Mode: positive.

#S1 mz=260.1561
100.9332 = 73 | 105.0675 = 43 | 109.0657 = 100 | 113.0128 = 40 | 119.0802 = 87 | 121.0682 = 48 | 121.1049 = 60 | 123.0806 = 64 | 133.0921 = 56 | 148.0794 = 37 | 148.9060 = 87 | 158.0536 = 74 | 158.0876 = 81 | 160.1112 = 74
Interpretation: Formula: undetermined. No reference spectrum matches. It comes off at 3.8 min.

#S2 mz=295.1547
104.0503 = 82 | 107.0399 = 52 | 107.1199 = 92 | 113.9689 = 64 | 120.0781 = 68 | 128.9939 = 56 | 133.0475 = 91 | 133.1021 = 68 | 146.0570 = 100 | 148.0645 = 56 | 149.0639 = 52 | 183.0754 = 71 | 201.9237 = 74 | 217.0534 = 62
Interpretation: Neutral losses: C6H10O5 to 133.1021. By mass alone: 133.1021 C10H13+, 104.0503 C7H6N+. Formula: undetermined. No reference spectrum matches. It comes off at 3.7 min.

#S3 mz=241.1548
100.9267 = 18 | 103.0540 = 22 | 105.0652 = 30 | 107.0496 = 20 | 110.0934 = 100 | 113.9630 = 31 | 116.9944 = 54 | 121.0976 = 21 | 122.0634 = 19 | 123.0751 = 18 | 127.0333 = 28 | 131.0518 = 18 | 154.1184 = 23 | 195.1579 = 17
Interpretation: By mass alone: 107.0496 C7H7O+, 105.0652 C3H9N2O2+, 103.0540 C8H7+. Formula: undetermined. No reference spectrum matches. It comes off at 4.5 min.

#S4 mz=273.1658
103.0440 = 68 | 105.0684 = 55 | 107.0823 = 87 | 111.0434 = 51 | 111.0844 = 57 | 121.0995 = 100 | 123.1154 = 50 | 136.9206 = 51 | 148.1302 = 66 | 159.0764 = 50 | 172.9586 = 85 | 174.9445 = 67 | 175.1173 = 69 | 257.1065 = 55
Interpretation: Formula: undetermined. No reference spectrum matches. It comes off at 4.3 min.

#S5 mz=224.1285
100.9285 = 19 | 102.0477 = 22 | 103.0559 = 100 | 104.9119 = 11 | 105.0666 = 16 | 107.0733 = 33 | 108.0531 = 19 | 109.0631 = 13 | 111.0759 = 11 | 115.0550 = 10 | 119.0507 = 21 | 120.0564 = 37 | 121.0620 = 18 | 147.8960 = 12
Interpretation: Ion formula C12H18NO3+; adduct and structure open. Much of the strong signal is not assigned to this ion. It comes off at 4.3 min.

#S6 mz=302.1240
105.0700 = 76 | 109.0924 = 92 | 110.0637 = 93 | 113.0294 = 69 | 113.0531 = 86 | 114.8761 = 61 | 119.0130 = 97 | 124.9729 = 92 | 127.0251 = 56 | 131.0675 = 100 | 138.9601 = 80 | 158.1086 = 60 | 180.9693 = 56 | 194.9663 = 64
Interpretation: By mass alone: 105.0700 C8H9+. Formula: undetermined. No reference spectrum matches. It comes off at 4.0 min.

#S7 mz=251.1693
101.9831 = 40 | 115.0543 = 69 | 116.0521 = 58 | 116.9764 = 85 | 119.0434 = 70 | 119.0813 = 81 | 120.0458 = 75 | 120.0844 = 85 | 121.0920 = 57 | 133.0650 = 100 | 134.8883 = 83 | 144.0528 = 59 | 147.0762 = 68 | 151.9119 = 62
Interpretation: By mass alone: 147.0762 C5H11N2O3+, 119.0813 C4H11N2O2+. Formula: undetermined. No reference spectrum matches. It comes off at 4.2 min.

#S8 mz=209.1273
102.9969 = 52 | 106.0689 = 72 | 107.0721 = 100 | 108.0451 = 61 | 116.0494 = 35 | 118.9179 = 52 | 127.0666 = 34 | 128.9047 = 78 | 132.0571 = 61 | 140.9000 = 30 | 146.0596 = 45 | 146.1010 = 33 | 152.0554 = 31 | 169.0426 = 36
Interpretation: By mass alone: 108.0451 C6H6NO+. Formula: undetermined. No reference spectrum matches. It comes off at 3.8 min.

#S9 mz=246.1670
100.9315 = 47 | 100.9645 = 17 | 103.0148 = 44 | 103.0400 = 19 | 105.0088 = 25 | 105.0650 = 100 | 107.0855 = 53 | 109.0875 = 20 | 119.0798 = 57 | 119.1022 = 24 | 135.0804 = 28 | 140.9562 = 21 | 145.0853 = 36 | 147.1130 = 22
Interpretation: Formula: undetermined. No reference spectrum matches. It comes off at 4.5 min.

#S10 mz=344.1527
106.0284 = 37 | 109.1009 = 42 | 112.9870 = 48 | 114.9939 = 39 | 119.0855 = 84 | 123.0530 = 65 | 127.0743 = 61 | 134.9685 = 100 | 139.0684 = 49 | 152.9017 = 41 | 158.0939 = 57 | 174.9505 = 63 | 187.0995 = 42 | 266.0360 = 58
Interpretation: By mass alone: 119.0855 C9H11+, 109.1009 C8H13+. Formula: undetermined. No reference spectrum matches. It comes off at 4.4 min.

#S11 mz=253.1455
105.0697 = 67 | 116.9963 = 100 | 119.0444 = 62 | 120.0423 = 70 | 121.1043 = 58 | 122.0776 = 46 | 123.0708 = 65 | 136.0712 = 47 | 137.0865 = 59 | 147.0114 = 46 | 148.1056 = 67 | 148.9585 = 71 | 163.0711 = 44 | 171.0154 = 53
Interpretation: Ion formula probably C14H21O4+. This spectrum alone may not be enough to confirm it. Much of the strong signal is not assigned to this ion. It comes off at 4.1 min.

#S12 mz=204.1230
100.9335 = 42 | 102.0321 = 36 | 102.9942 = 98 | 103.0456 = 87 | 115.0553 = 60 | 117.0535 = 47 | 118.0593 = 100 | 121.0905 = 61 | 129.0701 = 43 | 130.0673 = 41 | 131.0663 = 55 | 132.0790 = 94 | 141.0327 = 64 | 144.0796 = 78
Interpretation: Formula: undetermined. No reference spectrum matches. It comes off at 4.0 min.

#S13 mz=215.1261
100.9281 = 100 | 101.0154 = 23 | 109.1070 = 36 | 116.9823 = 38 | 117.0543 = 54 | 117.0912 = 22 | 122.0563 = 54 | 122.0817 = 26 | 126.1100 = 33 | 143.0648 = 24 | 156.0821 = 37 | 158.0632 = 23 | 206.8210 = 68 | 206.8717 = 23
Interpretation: By mass alone: 122.0817 C4H12NO3+, 117.0543 C5H9O3+. Formula: undetermined. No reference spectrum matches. It comes off at 4.0 min.

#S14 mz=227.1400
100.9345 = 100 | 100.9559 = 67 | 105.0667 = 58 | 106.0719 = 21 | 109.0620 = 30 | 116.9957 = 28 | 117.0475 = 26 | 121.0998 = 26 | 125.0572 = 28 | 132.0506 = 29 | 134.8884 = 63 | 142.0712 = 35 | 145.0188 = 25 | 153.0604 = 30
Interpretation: Formula: undetermined. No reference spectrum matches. It comes off at 4.5 min.

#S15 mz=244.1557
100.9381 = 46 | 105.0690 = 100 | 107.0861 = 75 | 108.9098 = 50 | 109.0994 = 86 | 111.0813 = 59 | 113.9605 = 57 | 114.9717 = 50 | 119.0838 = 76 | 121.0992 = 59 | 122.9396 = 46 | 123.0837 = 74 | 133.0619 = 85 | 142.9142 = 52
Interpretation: Ion formula probably C12H22NO4+. Much of the strong signal is not assigned to this ion. It comes off at 4.3 min.

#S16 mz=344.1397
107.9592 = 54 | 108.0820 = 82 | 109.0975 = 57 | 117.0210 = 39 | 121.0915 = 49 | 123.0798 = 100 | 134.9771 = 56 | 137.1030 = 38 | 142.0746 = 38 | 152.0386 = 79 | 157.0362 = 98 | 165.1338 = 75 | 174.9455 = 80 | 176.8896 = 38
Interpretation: Formula: undetermined. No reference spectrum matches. It comes off at 4.1 min.

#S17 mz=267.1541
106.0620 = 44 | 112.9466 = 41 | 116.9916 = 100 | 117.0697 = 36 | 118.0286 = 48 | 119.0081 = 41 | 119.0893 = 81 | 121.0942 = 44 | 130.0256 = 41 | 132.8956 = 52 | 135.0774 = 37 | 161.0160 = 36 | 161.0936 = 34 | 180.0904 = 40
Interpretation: By mass alone: 117.0697 C9H9+. Formula: undetermined. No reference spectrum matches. It comes off at 4.2 min.

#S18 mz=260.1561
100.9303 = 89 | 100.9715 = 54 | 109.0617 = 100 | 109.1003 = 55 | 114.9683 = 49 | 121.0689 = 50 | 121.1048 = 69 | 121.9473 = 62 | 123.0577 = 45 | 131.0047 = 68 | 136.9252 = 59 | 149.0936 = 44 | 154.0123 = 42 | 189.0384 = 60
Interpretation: Formula: undetermined. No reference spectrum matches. It comes off at 4.5 min.

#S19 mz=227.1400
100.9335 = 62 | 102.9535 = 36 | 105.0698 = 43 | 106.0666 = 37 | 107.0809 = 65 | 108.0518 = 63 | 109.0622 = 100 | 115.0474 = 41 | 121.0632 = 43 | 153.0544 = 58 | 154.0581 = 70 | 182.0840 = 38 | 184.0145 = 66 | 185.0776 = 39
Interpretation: By mass alone: 107.0809 C3H11N2O2+, 105.0698 C8H9+. Formula: undetermined. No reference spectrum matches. It comes off at 3.9 min.

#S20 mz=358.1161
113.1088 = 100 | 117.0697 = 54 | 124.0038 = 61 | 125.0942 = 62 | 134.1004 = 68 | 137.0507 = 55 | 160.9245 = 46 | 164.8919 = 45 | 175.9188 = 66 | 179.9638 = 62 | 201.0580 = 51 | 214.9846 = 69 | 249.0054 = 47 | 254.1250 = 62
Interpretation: By mass alone: 117.0697 C9H9+. Formula: undetermined. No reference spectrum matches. It comes off at 4.1 min.

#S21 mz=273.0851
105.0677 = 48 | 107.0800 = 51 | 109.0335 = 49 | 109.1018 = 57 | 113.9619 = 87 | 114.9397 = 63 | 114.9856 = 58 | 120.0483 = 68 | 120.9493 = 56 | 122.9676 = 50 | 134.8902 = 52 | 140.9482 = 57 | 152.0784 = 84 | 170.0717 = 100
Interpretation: By mass alone: 109.1018 C8H13+. Formula: undetermined. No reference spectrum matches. It comes off at 3.7 min.

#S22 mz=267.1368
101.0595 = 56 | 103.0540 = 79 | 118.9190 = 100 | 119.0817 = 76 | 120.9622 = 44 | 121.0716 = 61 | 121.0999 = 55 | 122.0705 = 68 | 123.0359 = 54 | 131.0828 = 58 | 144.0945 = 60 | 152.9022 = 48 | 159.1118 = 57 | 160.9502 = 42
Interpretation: By mass alone: 103.0540 C8H7+. Formula: undetermined. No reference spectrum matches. It comes off at 3.8 min.

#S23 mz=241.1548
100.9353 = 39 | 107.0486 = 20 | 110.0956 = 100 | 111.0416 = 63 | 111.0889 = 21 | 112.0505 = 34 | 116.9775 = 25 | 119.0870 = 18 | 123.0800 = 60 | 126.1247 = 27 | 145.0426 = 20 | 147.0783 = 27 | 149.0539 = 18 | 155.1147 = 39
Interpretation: Ion formula probably C12H21N2O3+. Much of the strong signal is not assigned to this ion. It comes off at 4.0 min.

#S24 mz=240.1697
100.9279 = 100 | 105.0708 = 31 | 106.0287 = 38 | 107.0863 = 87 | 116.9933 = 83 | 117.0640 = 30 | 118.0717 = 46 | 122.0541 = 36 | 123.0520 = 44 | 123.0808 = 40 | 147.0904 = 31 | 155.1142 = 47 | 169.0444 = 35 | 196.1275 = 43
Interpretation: By mass alone: 107.0863 C8H11+, 105.0708 C8H9+. Formula: undetermined. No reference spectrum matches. It comes off at 4.2 min.

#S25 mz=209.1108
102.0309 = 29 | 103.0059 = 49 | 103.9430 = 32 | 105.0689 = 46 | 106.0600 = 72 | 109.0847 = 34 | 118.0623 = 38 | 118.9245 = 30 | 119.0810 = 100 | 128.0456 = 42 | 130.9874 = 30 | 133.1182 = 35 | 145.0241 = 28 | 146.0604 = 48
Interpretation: By mass alone: 119.0810 C4H11N2O2+. Formula: undetermined. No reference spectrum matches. It comes off at 3.8 min.

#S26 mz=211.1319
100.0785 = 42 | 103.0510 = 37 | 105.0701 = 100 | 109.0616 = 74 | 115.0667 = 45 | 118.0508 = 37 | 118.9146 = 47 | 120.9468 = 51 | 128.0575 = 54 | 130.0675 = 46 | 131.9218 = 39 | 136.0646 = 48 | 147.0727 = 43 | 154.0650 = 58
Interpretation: By mass alone: 105.0701 C8H9+. Formula: undetermined. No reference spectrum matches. It comes off at 4.1 min.

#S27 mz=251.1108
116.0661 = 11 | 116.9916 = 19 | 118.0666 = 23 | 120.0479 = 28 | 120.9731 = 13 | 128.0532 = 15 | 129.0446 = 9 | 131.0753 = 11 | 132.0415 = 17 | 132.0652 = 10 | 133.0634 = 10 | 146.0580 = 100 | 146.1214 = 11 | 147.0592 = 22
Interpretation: By mass alone: 132.0652 C5H10NO3+. Formula: undetermined. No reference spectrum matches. It comes off at 3.9 min.

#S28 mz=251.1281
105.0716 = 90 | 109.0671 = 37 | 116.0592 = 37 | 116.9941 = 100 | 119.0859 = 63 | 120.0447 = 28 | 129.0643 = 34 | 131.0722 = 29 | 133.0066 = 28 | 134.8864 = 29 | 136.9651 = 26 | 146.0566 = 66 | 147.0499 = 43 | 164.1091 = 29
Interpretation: Ion formula probably C14H19O4+. Much of the strong signal is not assigned to this ion. It comes off at 4.0 min.

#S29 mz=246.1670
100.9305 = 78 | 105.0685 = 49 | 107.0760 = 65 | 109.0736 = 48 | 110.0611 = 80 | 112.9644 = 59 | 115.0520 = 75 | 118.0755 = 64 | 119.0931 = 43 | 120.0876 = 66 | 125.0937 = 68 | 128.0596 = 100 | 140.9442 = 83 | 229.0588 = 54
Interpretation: Formula: undetermined. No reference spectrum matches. It comes off at 4.1 min.

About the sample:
Listed for the study as a whole: rat, mouse
Mass spectrometer: 6530 QTOF/MS
Preparation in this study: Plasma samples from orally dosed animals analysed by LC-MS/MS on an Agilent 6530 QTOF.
Sample: time: 2 h; material: plasma
Title: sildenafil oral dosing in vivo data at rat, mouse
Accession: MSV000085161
